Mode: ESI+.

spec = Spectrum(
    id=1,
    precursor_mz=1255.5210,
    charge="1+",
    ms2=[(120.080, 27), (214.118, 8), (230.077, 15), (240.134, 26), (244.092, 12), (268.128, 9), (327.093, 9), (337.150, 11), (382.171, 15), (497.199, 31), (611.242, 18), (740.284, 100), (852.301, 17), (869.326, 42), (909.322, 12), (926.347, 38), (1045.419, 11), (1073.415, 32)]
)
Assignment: Small ions: 120.080 C8H10N+. Possible markers: 120.080 (phenylalanine immonium). tR 7.2 min. Energy setting: 35.

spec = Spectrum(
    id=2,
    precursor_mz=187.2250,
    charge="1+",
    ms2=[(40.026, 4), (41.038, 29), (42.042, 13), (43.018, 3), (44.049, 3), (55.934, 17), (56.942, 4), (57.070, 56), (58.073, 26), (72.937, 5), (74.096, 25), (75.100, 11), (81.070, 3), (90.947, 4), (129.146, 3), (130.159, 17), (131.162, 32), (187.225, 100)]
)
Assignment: Composition C12H28N+; not identified further. Likely class: Organonitrogen compounds. What was isolated is the M+1 isotope of that ion. tR 7.2 min. Energy setting: 35.

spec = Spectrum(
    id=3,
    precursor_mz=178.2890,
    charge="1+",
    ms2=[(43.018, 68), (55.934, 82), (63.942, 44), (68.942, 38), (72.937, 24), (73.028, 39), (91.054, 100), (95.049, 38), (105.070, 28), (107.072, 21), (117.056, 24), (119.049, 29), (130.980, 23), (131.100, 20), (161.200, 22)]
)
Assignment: No confident match or formula. tR 7.2 min. Energy setting: 35.

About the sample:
Source: Homo sapiens
Mass spectrometer: Thermo Orbitrap Fusion Lumos Tribrid
Run details: material: bone marrow serum; time: day 28 after CAR T infusion; method: reversed-phase positive; clinical group: leukemia, long-term responder to CD19 CAR T therapy; treatment: CD19 CAR T cell therapy; outcome: Long-term responders
Dataset: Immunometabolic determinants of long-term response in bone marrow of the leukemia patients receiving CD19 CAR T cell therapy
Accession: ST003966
